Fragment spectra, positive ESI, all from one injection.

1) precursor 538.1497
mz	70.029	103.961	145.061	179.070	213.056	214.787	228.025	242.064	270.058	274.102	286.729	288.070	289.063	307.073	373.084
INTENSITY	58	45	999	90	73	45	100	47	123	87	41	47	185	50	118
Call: Small ions: 145.061 C5H9N2O3+, 70.029 C3H4NO+. Formula candidates: C23H28N3O10S+ (81% of fragment height). Elutes at 249 s.

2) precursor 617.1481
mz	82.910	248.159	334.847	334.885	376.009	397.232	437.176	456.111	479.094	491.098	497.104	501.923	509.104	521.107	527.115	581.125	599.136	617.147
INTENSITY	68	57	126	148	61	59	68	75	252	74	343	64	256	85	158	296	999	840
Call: Likely Vicenin 2, O=c1cc(-c2ccc(O)cc2)oc2c(C3OC(CO)C(O)C(O)C3O)c(O)c(C3OC(CO)C(O)C(O)C3O)c(O)c12 (C27H30O15, [M+Na]+). Likely class: Flavonoids. Elutes at 228 s.
Annotated peaks: 617.147 C27H30NaO15+ precursor; 599.136 C27H28NaO14+ (H2O lost); 527.115 C24H24NaO12+ (C3H6O3 lost); 509.104 C24H22NaO11+; 497.104 C23H22NaO11+; 479.094 C23H20NaO10+
Ranked candidates for C27H30O15 [M+Na]+: Vicenin 2, O=c1cc(-c2ccc(O)cc2)oc2c(C3OC(CO)C(O)C(O)C3O)c(O)c(C3OC(CO)C(O)C(O)C3O)c(O)c12 0.80; O=c1c(-c2ccc(O)cc2)coc2c(C3OC(CO)C(O)C(O)C3O)c(O)c(C3OC(CO)C(O)C(O)C3O)c(O)c12 0.04; other 0.16

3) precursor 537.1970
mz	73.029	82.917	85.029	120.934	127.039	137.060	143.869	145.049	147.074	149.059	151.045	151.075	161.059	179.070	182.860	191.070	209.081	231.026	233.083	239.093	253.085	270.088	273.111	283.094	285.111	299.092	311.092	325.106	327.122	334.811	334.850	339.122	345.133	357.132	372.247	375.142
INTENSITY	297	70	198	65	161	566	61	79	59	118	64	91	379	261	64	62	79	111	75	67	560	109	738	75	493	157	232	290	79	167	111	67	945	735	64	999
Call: Ion formula probably C26H33O12+. Elutes at 247 s.
Annotated peaks: 375.142 C20H23O7+; 357.132 C20H21O6+; 345.133 C19H21O6+; 339.122 C20H19O5+; 327.122 C19H19O5+; 325.106 C19H17O5+; 311.092 C18H15O5+; 299.092 C17H15O5+; 285.111 C17H17O4+; 273.111 C16H17O4+; 270.088 C16H14O4+•; 253.085 C16H13O3+; 239.093 C12H15O5+; 209.081 C11H13O4+; 191.070 C11H11O3+; 179.070 C10H11O3+; 161.059 C10H9O2+; 151.075 C9H11O2+; 149.059 C9H9O2+; 145.049 C6H9O4+; 137.060 C8H9O2+; 127.039 C6H7O3+; 85.029 C4H5O2+; 73.029 C3H5O2+

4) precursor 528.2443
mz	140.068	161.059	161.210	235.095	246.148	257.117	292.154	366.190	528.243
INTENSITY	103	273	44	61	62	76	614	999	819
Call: Likely formula C25H37NO11 ([M+H]+, ion C25H38NO11+). This scan alone may not settle the call. Elutes at 232 s.
Annotated peaks: 528.243 C25H38NO11+ precursor; 366.190 C19H28NO6+; 292.154 C16H22NO4+; 257.117 C16H17O3+; 246.148 C15H20NO2+; 235.095 C13H15O4+; 161.059 C10H9O2+
Ranked candidates for C25H37NO11 [M+H]+: C=CC1C(OC2OC(CO)C(O)C(O)C2O)OC=C(C(=O)OC)C1C=CC1CCCN1CCCC(=O)O (in silico) 0.10; other 0.90

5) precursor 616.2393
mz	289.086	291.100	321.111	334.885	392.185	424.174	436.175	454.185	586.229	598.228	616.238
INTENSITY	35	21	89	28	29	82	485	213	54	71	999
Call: Ion formula probably C31H38NO12+. Elutes at 227 s.
Annotated peaks: 616.238 C31H38NO12+ precursor; 598.228 C31H36NO11+ (H2O lost); 586.229 C30H36NO11+ (CH2O lost); 454.185 C25H28NO7+; 436.175 C25H26NO6+; 424.174 C24H26NO6+; 392.185 C24H26NO4+; 321.111 C20H17O4+; 291.100 C19H15O3+; 289.086 C19H13O3+

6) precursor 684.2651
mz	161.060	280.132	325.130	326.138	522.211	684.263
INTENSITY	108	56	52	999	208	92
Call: Likely formula C33H43NO13 ([M+Na]+, ion C33H43NNaO13+). Another ion of the same compound would help confirm this. Elutes at 248 s.
Annotated peaks: 684.263 C33H43NNaO13+ precursor; 522.211 C27H33NNaO8+; 325.130 C16H21O7+; 161.060 C10H9O2+

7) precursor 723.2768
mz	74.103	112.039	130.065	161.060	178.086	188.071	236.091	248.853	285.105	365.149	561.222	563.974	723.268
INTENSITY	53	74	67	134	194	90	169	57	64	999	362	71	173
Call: Precursor loses C6H10O5 to 561.222. Small ions: 130.065 C9H8N+, 112.039 C5H6NO2+. Elutes at 245 s.

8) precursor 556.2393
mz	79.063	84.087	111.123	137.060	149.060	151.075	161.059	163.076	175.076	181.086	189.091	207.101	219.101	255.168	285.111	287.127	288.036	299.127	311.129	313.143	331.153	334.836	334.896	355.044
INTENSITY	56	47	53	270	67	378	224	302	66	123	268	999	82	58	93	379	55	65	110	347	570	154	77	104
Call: Ion formula probably C26H38NO12+. Elutes at 234 s.
Annotated peaks: 331.153 C19H23O5+; 313.143 C19H21O4+; 299.127 C18H19O4+; 288.036 C10H10NO9+; 287.127 C17H19O4+; 285.111 C17H17O4+; 219.101 C13H15O3+; 207.101 C12H15O3+; 189.091 C12H13O2+; 181.086 C10H13O3+; 175.076 C11H11O2+; 163.076 C10H11O2+; 161.059 C10H9O2+; 151.075 C9H11O2+; 149.060 C9H9O2+; 137.060 C8H9O2+
Ranked candidates for C26H34O12 [M+NH4]+: bidenlignaside B, COc1cc(C(O)CC(O)c2cc(C=CCOC3OC(CO)C(O)C(O)C3O)cc(OC)c2O)ccc1O 0.11; COc1cc(C(O)C(CO)Oc2ccc(C=CCOC3OC(CO)C(O)C(O)C3O)cc2OC)ccc1O 0.07; COc1cc(C=CCO)cc(OC(CO)C(OC2OC(CO)C(O)C(O)C2O)c2ccc(O)c(OC)c2)c1 0.04; other 0.78

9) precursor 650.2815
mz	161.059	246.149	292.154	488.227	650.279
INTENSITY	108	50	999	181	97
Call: Precursor loses C6H10O5 to 488.227. Formula candidates: C32H44NO13+ (100% of fragment height). Elutes at 241 s.

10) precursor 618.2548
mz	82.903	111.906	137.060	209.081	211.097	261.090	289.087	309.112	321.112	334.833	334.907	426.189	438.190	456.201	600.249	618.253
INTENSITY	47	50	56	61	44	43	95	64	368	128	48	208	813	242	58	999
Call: Likely formula C31H39NO12 ([M+H]+, ion C31H40NO12+). Elutes at 245 s.
Annotated peaks: 618.253 C31H40NO12+ precursor; 600.249 C31H38NO11+ (H2O lost); 456.201 C25H30NO7+; 438.190 C25H28NO6+; 321.112 C20H17O4+; 309.112 C19H17O4+; 289.087 C19H13O3+; 261.090 C18H13O2+; 211.097 C11H15O4+; 209.081 C11H13O4+; 137.060 C8H9O2+

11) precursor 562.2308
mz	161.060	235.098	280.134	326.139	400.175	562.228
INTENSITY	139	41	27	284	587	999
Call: Ion formula probably C28H36NO11+. Elutes at 239 s.
Annotated peaks: 562.228 C28H36NO11+ precursor; 400.175 C22H26NO6+; 326.139 C19H20NO4+; 280.134 C18H18NO2+; 235.098 C13H15O4+; 161.060 C10H9O2+
Ranked candidates for C28H35NO11 [M+H]+: CCOC(=O)C1Cc2c(OC3OC(CO)C(O)C(O)C3O)c(OC)c3occ4c3c2C(C1)CC1C(=O)NCCC41 (in silico) 0.09; CCOC(=O)CCc1cc2c(C3CNC(=O)C34C=CCC4)coc2c(OC)c1OC1OC(CO)C(O)C(O)C1O (in silico) 0.06; other 0.85

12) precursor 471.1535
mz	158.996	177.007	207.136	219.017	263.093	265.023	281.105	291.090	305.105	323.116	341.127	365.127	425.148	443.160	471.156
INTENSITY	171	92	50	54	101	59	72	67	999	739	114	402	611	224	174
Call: Ion formula probably C21H27O12+. This scan alone may not settle the call. Elutes at 236 s.

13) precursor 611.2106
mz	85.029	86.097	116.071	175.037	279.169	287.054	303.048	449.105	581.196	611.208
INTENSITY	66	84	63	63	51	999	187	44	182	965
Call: Small ions: 116.071 C5H10NO2+, 86.097 C5H12N+, 85.029 C4H5O2+. Elutes at 254 s.

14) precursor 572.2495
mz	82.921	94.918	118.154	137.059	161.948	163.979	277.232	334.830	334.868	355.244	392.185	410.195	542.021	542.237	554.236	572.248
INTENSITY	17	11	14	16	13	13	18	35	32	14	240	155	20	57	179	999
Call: Likely formula C30H37NO10 ([M+H]+, ion C30H38NO10+). Elutes at 233 s.
Annotated peaks: 572.248 C30H38NO10+ precursor; 554.236 C30H36NO9+ (H2O lost); 542.237 C29H36NO9+ (CH2O lost); 410.195 C24H28NO5+; 392.185 C24H26NO4+; 355.244 C27H31+; 137.059 C8H9O2+

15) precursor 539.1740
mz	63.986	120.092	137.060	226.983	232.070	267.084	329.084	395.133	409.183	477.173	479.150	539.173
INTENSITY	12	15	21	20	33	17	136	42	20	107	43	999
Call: Tentatively COc1cc(C=CCO)cc(OC)c1OC1OC(COC(=O)CC(C)(O)CC(=O)O)C(O)C(O)C1O or a related isomer (C23H32O13, [M+Na]+). Likely class: Saccharolipids. Elutes at 235 s.
Annotated peaks: 539.173 C23H32NaO13+ precursor; 479.150 C21H28NaO11+ (C2H4O2 lost); 477.173 C22H30NaO10+ (CH2O3 lost); 409.183 C19H30NaO8+; 329.084 C12H18NaO9+; 267.084 C11H16NaO6+; 232.070 C11H13NaO4+•; 137.060 C8H9O2+
Ranked candidates for C23H32O13 [M+Na]+: COc1cc(C=CCO)cc(OC)c1OC1OC(COC(=O)CC(C)(O)CC(=O)O)C(O)C(O)C1O 0.55; COC(=O)CCc1ccc(OC)cc1OC1OC(COC(=O)CC(C)(O)CC(=O)O)C(O)C(O)C1O 0.05; other 0.40

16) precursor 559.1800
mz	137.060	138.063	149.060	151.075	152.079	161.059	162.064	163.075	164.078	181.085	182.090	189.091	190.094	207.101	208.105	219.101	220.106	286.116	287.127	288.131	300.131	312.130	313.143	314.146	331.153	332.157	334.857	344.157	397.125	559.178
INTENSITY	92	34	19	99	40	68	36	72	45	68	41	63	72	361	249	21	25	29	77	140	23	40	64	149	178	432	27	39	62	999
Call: Ion formula probably C26H32NaO12+. This scan alone may not settle the call. Elutes at 232 s.
Annotated peaks: 559.178 C26H32NaO12+ precursor; 397.125 C20H22NaO7+; 207.101 C12H15O3+; 189.091 C12H13O2+; 181.085 C10H13O3+; 163.075 C10H11O2+; 161.059 C10H9O2+; 151.075 C9H11O2+; 149.060 C9H9O2+; 137.060 C8H9O2+
Ranked candidates for C26H32O12 [M+Na]+: CC(C)(O)CCc1c(OC2OC(CO)C(O)C(O)C2O)cc(O)c2c1OC(c1ccc(O)cc1)C(O)C2=O 0.06; CC(C)(O)CCc1c(OC2OC(CO)C(O)C(O)C2O)cc2c(c1O)C(=O)C(O)C(c1ccc(O)cc1)O2 0.04; other 0.90

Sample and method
Organism or sample type: Leucanthemum
Acquired on: Orbitrap Fusion
Setting: botanical garden, adult live plants
Material: flower
Project: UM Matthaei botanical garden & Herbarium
Keywords: Plant peptides
